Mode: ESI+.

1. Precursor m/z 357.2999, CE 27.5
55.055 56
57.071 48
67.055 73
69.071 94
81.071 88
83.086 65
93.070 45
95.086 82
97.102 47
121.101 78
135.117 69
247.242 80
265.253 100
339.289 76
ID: Tentatively the lipid MG 18:1 (C21H40O4, [M+H]+). Estimated probability 0.51.
Fragment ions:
- 339.289 C21H39O3+ (loss of H2O)
- 265.253 C18H33O+ (loss of C3H8O3)
- 247.242 C18H31+
- 135.117 C10H15+
- 121.101 C9H13+
- 97.102 C7H13+
- 95.086 C7H11+
- 93.070 C7H9+
- 83.086 C6H11+
- 81.071 C6H9+
- 69.071 C5H9+
- 67.055 C5H7+
- 57.071 C4H9+
- 55.055 C4H7+

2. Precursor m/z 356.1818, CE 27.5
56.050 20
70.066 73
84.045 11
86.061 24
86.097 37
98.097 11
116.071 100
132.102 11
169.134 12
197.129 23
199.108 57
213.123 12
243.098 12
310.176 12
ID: C16H26N3O6+; most likely C16H25N3O6 as [M+H]+. No structure assigned. Estimated probability 0.84.
Fragment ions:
- 310.176 C15H24N3O4+ (loss of CH2O2)
- 243.098 C10H15N2O5+
- 213.123 C10H17N2O3+
- 199.108 C9H15N2O3+
- 197.129 C10H17N2O2+
- 169.134 C9H17N2O+
- 132.102 C6H14NO2+
- 116.071 C5H10NO2+
- 98.097 C6H12N+
- 86.097 C5H12N+
- 86.061 C4H8NO+
- 84.045 C4H6NO+
- 70.066 C4H8N+
- 56.050 C3H6N+

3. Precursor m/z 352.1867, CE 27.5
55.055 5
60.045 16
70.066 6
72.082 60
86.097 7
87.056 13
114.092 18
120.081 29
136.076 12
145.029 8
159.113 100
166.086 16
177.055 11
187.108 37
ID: Tentatively Val-Ser-Phe, CC(C)C(N)C(=O)NC(CO)C(=O)NC(Cc1ccccc1)C(=O)O or a related isomer (C17H25N3O5, [M+H]+). Likely class: Polypeptides. Estimated probability 0.67.
Possible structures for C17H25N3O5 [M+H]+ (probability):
- Val-Ser-Phe, CC(C)C(N)C(=O)NC(CO)C(=O)NC(Cc1ccccc1)C(=O)O: 67%
- Ser-Val-Phe, CC(C)C(NC(=O)C(N)CO)C(=O)NC(Cc1ccccc1)C(=O)O: 4%
- none of these: 29%
Fragment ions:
- 187.108 C8H15N2O3+
- 177.055 C10H9O3+
- 166.086 C9H12NO2+
- 159.113 C7H15N2O2+
- 145.029 C9H5O2+
- 136.076 C8H10NO+
- 120.081 C8H10N+
- 114.092 C6H12NO+
- 87.056 C3H7N2O+
- 86.097 C5H12N+
- 72.082 C4H10N+
- 70.066 C4H8N+
- 60.045 C2H6NO+
- 55.055 C4H7+

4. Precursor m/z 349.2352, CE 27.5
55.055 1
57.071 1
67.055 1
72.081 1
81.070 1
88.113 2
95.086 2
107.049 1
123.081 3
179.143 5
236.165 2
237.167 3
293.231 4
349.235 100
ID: Fragments with one fitting formula: 123.081 C8H11O+, 107.049 C7H7O+, 95.086 C7H11+, 88.113 C5H14N+, 81.070 C6H9+, 72.081 C4H10N+.

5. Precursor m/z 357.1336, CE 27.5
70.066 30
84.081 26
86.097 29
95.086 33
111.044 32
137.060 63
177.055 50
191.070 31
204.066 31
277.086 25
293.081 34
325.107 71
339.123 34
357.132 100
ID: Precursor loses H2O to 339.123, CH4O to 325.107. Fragments with one fitting formula: 111.044 C6H7O2+, 95.086 C7H11+, 86.097 C5H12N+, 84.081 C5H10N+. Commonly read as 86.097 (leucine or isoleucine immonium), 84.081 (lysine or pipecolate immonium), though other structures fit.

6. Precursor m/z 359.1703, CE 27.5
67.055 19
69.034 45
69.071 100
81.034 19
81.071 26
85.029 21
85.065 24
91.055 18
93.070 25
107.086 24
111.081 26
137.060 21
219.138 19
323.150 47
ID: C17H27O8+; most likely C17H26O8 as [M+H]+. No structure assigned. Estimated probability 0.87.
Fragment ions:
- 323.150 C17H23O6+ (loss of 2 H2O)
- 219.138 C14H19O2+
- 137.060 C8H9O2+
- 111.081 C7H11O+
- 107.086 C8H11+
- 93.070 C7H9+
- 91.055 C7H7+
- 85.065 C5H9O+
- 85.029 C4H5O2+
- 81.071 C6H9+
- 81.034 C5H5O+
- 69.071 C5H9+
- 69.034 C4H5O+
- 67.055 C5H7+

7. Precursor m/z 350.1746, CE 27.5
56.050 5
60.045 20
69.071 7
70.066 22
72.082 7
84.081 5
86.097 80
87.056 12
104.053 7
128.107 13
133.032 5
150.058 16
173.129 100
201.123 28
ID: C14H28N3O5S+; most likely C14H27N3O5S as [M+H]+. No structure assigned. Likely class: Carboxylic acids and derivatives. Estimated probability 0.99.
Possible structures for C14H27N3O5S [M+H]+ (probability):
- Ser-Ile-Met, CCC(C)C(NC(=O)C(N)CO)C(=O)NC(CCSC)C(=O)O: 30%
- Ser-Leu-Met, CSCCC(NC(=O)C(CC(C)C)NC(=O)C(N)CO)C(=O)O: 16%
- none of these: 54%
Fragment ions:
- 201.123 C9H17N2O3+
- 173.129 C8H17N2O2+
- 150.058 C5H12NO2S+
- 133.032 C5H9O2S+
- 128.107 C7H14NO+
- 104.053 C4H10NS+
- 87.056 C3H7N2O+
- 86.097 C5H12N+
- 84.081 C5H10N+
- 72.082 C4H10N+
- 70.066 C4H8N+
- 69.071 C5H9+
- 60.045 C2H6NO+
- 56.050 C3H6N+

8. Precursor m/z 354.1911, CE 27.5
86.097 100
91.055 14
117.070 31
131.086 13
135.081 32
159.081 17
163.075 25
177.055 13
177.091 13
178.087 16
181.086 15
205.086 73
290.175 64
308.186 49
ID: Tentatively CCC(C)C(NC(=O)CC1CCC(=O)C1CC=CCC(=O)O)C(=O)O or a related isomer (C18H27NO6, [M+H]+). Likely class: Carboxylic acids and derivatives. Estimated probability 0.51.
Possible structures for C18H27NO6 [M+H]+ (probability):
- CCC(C)C(NC(=O)CC1CCC(=O)C1CC=CCC(=O)O)C(=O)O: 38%
- none of these: 62%
Fragment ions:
- 308.186 C17H26NO4+ (loss of CH2O2)
- 290.175 C17H24NO3+ (loss of CH2O2 + H2O)
- 205.086 C12H13O3+
- 181.086 C10H13O3+
- 178.087 C10H12NO2+
- 177.091 C11H13O2+
- 177.055 C10H9O3+
- 163.075 C10H11O2+
- 159.081 C11H11O+
- 135.081 C9H11O+
- 131.086 C10H11+
- 117.070 C9H9+
- 91.055 C7H7+
- 86.097 C5H12N+

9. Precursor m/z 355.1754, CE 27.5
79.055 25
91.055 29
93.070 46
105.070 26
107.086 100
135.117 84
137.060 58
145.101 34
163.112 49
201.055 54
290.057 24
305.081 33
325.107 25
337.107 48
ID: Fragments with one fitting formula: 163.112 C11H15O+, 145.101 C11H13+, 135.117 C10H15+, 107.086 C8H11+, 105.070 C8H9+, 93.070 C7H9+, 91.055 C7H7+. Commonly read as 91.055 (benzyl or tropylium), though other structures fit.

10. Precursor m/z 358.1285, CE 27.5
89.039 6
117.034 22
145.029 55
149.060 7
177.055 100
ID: Best ion formula, uncertain: C19H20NO6+. Estimated probability 0.83.
Fragment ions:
- 177.055 C10H9O3+
- 149.060 C9H9O2+
- 145.029 C9H5O2+
- 117.034 C8H5O+
- 89.039 C7H5+

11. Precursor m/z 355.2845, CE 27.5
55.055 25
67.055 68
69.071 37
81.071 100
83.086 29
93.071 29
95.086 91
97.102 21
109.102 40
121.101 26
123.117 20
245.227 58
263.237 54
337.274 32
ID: C21H39O4+; most likely C21H38O4 as [M+H]+. No structure assigned. Estimated probability 0.97.
Fragment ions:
- 337.274 C21H37O3+ (loss of H2O)
- 263.237 C18H31O+ (loss of C3H8O3)
- 245.227 C18H29+
- 123.117 C9H15+
- 121.101 C9H13+
- 109.102 C8H13+
- 97.102 C7H13+
- 95.086 C7H11+
- 93.071 C7H9+
- 83.086 C6H11+
- 81.071 C6H9+
- 69.071 C5H9+
- 67.055 C5H7+
- 55.055 C4H7+

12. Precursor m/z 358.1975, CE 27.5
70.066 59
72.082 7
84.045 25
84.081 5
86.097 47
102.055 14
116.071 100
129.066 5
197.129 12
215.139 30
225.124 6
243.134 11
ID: Tentatively Ile-Glu-Pro, CCC(C)C(N)C(=O)NC(CCC(=O)O)C(=O)N1CCCC1C(=O)O or a related isomer (C16H27N3O6, [M+H]+). Likely class: Carboxylic acids and derivatives. Estimated probability 0.51.
Possible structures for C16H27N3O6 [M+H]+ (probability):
- Glu-Leu-Pro, CC(C)CC(NC(=O)C(N)CCC(=O)O)C(=O)N1CCCC1C(=O)O: 9%
- Ile-Glu-Pro, CCC(C)C(N)C(=O)NC(CCC(=O)O)C(=O)N1CCCC1C(=O)O: 5%
- Leu-Glu-Pro, CC(C)CC(N)C(=O)NC(CCC(=O)O)C(=O)N1CCCC1C(=O)O: 4%
- Glu-Ile-Pro, CCC(C)C(NC(=O)C(N)CCC(=O)O)C(=O)N1CCCC1C(=O)O: 3%
- none of these: 79%
Fragment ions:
- 243.134 C11H19N2O4+
- 225.124 C11H17N2O3+
- 215.139 C10H19N2O3+
- 197.129 C10H17N2O2+
- 129.066 C5H9N2O2+
- 116.071 C5H10NO2+
- 102.055 C4H8NO2+
- 86.097 C5H12N+
- 84.081 C5H10N+
- 84.045 C4H6NO+
- 72.082 C4H10N+
- 70.066 C4H8N+

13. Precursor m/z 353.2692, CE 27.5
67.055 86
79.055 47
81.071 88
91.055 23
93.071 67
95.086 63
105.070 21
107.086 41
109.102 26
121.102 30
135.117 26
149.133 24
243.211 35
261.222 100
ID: Tentatively the lipid MG 18:3 (C21H36O4, [M+H]+). Estimated probability 0.57.
Fragment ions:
- 261.222 C18H29O+ (loss of C3H8O3)
- 243.211 C18H27+
- 149.133 C11H17+
- 135.117 C10H15+
- 121.102 C9H13+
- 109.102 C8H13+
- 107.086 C8H11+
- 105.070 C8H9+
- 95.086 C7H11+
- 93.071 C7H9+
- 91.055 C7H7+
- 81.071 C6H9+
- 79.055 C6H7+
- 67.055 C5H7+

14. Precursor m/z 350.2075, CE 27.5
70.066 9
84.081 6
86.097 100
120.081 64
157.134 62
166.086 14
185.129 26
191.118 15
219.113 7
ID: Tentatively Ala-Leu-Phe, CC(C)CC(NC(=O)C(C)N)C(=O)NC(Cc1ccccc1)C(=O)O or a related isomer (C18H27N3O4, [M+H]+). Likely class: Polypeptides. Estimated probability 0.53.
Possible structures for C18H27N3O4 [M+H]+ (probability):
- Ala-Leu-Phe, CC(C)CC(NC(=O)C(C)N)C(=O)NC(Cc1ccccc1)C(=O)O: 40%
- Ala-Ile-Phe, CCC(C)C(NC(=O)C(C)N)C(=O)NC(Cc1ccccc1)C(=O)O: 4%
- Ala-Phe-Leu, CC(C)CC(NC(=O)C(Cc1ccccc1)NC(=O)C(C)N)C(=O)O: 3%
- none of these: 53%
Fragment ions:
- 219.113 C12H15N2O2+
- 191.118 C11H15N2O+
- 185.129 C9H17N2O2+
- 166.086 C9H12NO2+
- 157.134 C8H17N2O+
- 120.081 C8H10N+
- 86.097 C5H12N+
- 84.081 C5H10N+
- 70.066 C4H8N+

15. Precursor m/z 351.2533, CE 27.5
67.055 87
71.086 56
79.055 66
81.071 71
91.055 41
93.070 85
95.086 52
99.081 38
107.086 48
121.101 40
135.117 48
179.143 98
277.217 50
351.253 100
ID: Tentatively the lipid MG 18:3;O (C21H36O5, [M+H-H2O]+). Estimated probability 0.64.
Fragment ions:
- 351.253 C21H35O4+ precursor
- 277.217 C18H29O2+ (loss of C3H6O2)
- 179.143 C12H19O+
- 135.117 C10H15+
- 121.101 C9H13+
- 107.086 C8H11+
- 99.081 C6H11O+
- 95.086 C7H11+
- 93.070 C7H9+
- 91.055 C7H7+
- 81.071 C6H9+
- 79.055 C6H7+
- 71.086 C5H11+
- 67.055 C5H7+

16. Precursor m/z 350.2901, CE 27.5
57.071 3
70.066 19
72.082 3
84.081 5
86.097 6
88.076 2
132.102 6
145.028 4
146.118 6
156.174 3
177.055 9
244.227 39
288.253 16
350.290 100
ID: C18H40NO5+; most likely C18H39NO5 as [M+H]+. No structure assigned. Estimated probability 0.89.
Possible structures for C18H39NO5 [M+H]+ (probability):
- CCCCCCCCN(CCOCCO)CCOCCOCCO (in silico): 13%
- none of these: 87%
Fragment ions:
- 350.290 C18H40NO5+ precursor
- 288.253 C16H34NO3+ (loss of C2H6O2)
- 244.227 C14H30NO2+
- 156.174 C10H22N+
- 146.118 C7H16NO2+
- 132.102 C6H14NO2+
- 88.076 C4H10NO+
- 86.097 C5H12N+
- 84.081 C5H10N+
- 72.082 C4H10N+
- 70.066 C4H8N+
- 57.071 C4H9+

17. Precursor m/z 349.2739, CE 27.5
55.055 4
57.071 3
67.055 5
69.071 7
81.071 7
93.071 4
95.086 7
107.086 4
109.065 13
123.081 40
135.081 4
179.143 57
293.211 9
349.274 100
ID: Tentatively 12,15-Epoxy-13,14-dimethyleicosa-10,12,14-trienoic acid, CCCCCc1oc(C=CCCCCCCCCC(=O)O)c(C)c1C or a related isomer (C22H36O3, [M+H]+). Likely class: Fatty Acyls. Estimated probability 0.55.
Possible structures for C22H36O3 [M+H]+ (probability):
- 12,15-Epoxy-13,14-dimethyleicosa-10,12,14-trienoic acid, CCCCCc1oc(C=CCCCCCCCCC(=O)O)c(C)c1C: 55%
- none of these: 45%
Fragment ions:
- 349.274 C22H37O3+ precursor
- 293.211 C18H29O3+ (loss of C4H8)
- 179.143 C12H19O+
- 135.081 C9H11O+
- 123.081 C8H11O+
- 109.065 C7H9O+
- 107.086 C8H11+
- 95.086 C7H11+
- 93.071 C7H9+
- 81.071 C6H9+
- 69.071 C5H9+
- 67.055 C5H7+
- 57.071 C4H9+
- 55.055 C4H7+

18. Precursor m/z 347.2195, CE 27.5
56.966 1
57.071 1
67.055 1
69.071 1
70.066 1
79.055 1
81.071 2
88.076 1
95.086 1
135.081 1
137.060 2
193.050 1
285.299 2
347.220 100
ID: Fragments with one fitting formula: 135.081 C9H11O+, 95.086 C7H11+, 88.076 C4H10NO+, 70.066 C4H8N+. Commonly read as 70.066 (proline immonium), though other structures fit.

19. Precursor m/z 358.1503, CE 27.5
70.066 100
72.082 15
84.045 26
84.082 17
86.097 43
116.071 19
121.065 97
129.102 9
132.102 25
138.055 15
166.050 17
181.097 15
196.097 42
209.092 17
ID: Precursor loses C6H10O5 to 196.097. Fragments with one fitting formula: 138.055 C7H8NO2+, 132.102 C6H14NO2+, 129.102 C6H13N2O+, 121.065 C8H9O+, 116.071 C5H10NO2+, 86.097 C5H12N+, 84.045 C4H6NO+. Commonly read as 86.097 (leucine or isoleucine immonium), 84.045 (glutamate or glutamine fragment), though other structures fit.

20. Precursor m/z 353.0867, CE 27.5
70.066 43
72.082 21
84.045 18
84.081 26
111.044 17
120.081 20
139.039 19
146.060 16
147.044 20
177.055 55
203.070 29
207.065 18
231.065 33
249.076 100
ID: Precursor loses C6H8O6 to 177.055. Fragments with one fitting formula: 139.039 C7H7O3+, 120.081 C8H10N+, 111.044 C6H7O2+, 84.081 C5H10N+, 84.045 C4H6NO+. Commonly read as 120.081 (phenylalanine immonium), 84.081 (lysine or pipecolate immonium), 84.045 (glutamate or glutamine fragment), though other structures fit.

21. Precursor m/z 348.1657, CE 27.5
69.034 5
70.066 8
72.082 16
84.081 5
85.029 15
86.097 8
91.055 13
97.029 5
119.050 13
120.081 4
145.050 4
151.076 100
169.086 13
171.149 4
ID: [M+NH4]+ of C15H22O8; probably COc1cc(CCO)ccc1OC1OC(CO)C(O)C(O)C1O or a near isomer. Likely class: Organooxygen compounds. Estimated probability 0.74.
Possible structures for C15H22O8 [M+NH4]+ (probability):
- COc1cc(CCO)ccc1OC1OC(CO)C(O)C(O)C1O: 11%
- COc1cc(CCOC2OC(CO)C(O)C(O)C2O)ccc1O: 8%
- COc1ccc(CCO)cc1OC1OC(CO)C(O)C(O)C1O (in silico): 3%
- none of these: 78%
Fragment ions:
- 169.086 C9H13O3+
- 151.076 C9H11O2+
- 145.050 C6H9O4+
- 119.050 C8H7O+
- 97.029 C5H5O2+
- 91.055 C7H7+
- 85.029 C4H5O2+
- 69.034 C4H5O+

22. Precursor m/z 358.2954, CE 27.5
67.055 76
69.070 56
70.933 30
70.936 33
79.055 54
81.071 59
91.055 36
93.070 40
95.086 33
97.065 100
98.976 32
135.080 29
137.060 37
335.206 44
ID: C20H40NO4+; most likely C20H36O4 as [M+NH4]+. No structure assigned. Estimated probability 0.86.
Fragment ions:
- 137.060 C8H9O2+
- 135.080 C9H11O+
- 97.065 C6H9O+
- 95.086 C7H11+
- 93.070 C7H9+
- 91.055 C7H7+
- 81.071 C6H9+
- 79.055 C6H7+
- 69.070 C5H9+
- 67.055 C5H7+

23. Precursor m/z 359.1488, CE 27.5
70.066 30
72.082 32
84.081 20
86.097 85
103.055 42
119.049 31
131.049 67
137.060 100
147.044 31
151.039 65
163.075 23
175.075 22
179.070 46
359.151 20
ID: Fragments with one fitting formula: 103.055 C8H7+, 86.097 C5H12N+, 84.081 C5H10N+. Commonly read as 86.097 (leucine or isoleucine immonium), 84.081 (lysine or pipecolate immonium), though other structures fit.

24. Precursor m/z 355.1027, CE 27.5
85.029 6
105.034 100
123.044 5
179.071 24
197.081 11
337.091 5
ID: Tentatively O=C(OCC(O)COC1OC(C(=O)O)C(O)C(O)C1O)c1ccccc1 or a related isomer (C16H20O10, [M+H-H2O]+). Likely class: Organooxygen compounds. Estimated probability 0.60.
Possible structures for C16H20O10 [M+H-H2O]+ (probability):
- O=C(OCC(O)COC1OC(C(=O)O)C(O)C(O)C1O)c1ccccc1: 60%
- O=C(OCC(CO)OC1OC(C(=O)O)C(O)C(O)C1O)c1ccccc1 (in silico): 4%
- none of these: 36%
Fragment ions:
- 197.081 C10H13O4+
- 179.071 C10H11O3+
- 123.044 C7H7O2+
- 105.034 C7H5O+
- 85.029 C4H5O2+

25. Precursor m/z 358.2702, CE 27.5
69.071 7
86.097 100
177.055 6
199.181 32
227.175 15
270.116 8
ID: C18H36N3O4+; most likely C18H35N3O4 as [M+H]+. No structure assigned. Estimated probability 0.95.
Possible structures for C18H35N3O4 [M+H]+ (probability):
- Leu-leu-leu, CC(C)CC(N)C(=O)NC(CC(C)C)C(=O)NC(CC(C)C)C(=O)O: 15%
- Ile-Ile-Ile, CCC(C)C(N)C(=O)NC(C(=O)NC(C(=O)O)C(C)CC)C(C)CC: 4%
- none of these: 81%
Fragment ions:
- 227.175 C12H23N2O2+
- 199.181 C11H23N2O+
- 177.055 C10H9O3+
- 86.097 C5H12N+
- 69.071 C5H9+

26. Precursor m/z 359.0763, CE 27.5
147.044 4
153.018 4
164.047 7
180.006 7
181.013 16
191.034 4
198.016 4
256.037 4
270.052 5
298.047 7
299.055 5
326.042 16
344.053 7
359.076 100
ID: [M+H]+ of C18H14O8; probably Dichotomitin, COc1cc(-c2coc3cc4c(c(O)c3c2=O)OCO4)cc(O)c1OC or a near isomer. Likely class: Isoflavonoids. Estimated probability 0.84.
Possible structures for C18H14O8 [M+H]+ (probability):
- COc1c(O)ccc(-c2coc3cc4c(c(O)c3c2=O)OCO4)c1OC (in silico): 12%
- Dichotomitin, COc1cc(-c2coc3cc4c(c(O)c3c2=O)OCO4)cc(O)c1OC: 10%
- COc1ccc(-c2coc3cc4c(c(O)c3c2=O)OCO4)c(O)c1OC (in silico): 7%
- none of these: 71%
Fragment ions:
- 359.076 C18H15O8+ precursor
- 344.053 C17H12O8+•
- 326.042 C17H10O7+•
- 298.047 C16H10O6+•
- 270.052 C15H10O5+•
- 256.037 C14H8O5+•
- 198.016 C8H6O6+•
- 191.034 C10H7O4+
- 181.013 C8H5O5+
- 164.047 C9H8O3+•
- 153.018 C7H5O4+
- 147.044 C9H7O2+

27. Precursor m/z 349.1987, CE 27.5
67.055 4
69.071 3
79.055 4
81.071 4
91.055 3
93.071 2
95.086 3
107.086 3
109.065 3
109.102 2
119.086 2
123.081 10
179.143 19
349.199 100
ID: C18H30NaO5+; most likely C18H30O5 as [M+Na]+. No structure assigned. Estimated probability 0.72.
Fragment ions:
- 349.199 C18H30NaO5+ precursor
- 179.143 C12H19O+
- 123.081 C8H11O+
- 119.086 C9H11+
- 109.102 C8H13+
- 109.065 C7H9O+
- 107.086 C8H11+
- 95.086 C7H11+
- 93.071 C7H9+
- 91.055 C7H7+
- 81.071 C6H9+
- 79.055 C6H7+
- 69.071 C5H9+
- 67.055 C5H7+

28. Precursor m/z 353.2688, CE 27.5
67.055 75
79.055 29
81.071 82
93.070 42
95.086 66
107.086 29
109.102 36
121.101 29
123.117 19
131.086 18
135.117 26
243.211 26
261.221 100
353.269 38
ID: Tentatively the lipid MG 18:3 (C21H36O4, [M+H]+). Estimated probability 0.57.
Fragment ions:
- 353.269 C21H37O4+ precursor
- 261.221 C18H29O+ (loss of C3H8O3)
- 243.211 C18H27+
- 135.117 C10H15+
- 131.086 C10H11+
- 123.117 C9H15+
- 121.101 C9H13+
- 109.102 C8H13+
- 107.086 C8H11+
- 95.086 C7H11+
- 93.070 C7H9+
- 81.071 C6H9+
- 79.055 C6H7+
- 67.055 C5H7+

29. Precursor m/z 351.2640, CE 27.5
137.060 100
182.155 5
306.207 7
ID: Best ion formula, uncertain: C20H35N2O3+. Estimated probability 0.63.
Possible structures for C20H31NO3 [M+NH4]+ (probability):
- N-[(4-hydroxy-3-methoxyphenyl)methyl]dodec-9-enamide, CCC=CCCCCCCCC(=O)NCc1ccc(O)c(OC)c1: 14%
- N-[(4-ethoxy-3-methoxyphenyl)methyl]-8-methylnon-6-enamide, CCOc1ccc(CNC(=O)CCCCC=CC(C)C)cc1OC: 10%
- none of these: 76%
Fragment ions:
- 306.207 C18H28NO3+ (loss of C2H7N)
- 182.155 C11H20NO+
- 137.060 C8H9O2+

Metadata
Source given for the study: Bassia scoparia
Acquired on: Q Exactive
Data set: Reference metabolome of Bassia scoparia, several tissues, redundant spectra removed
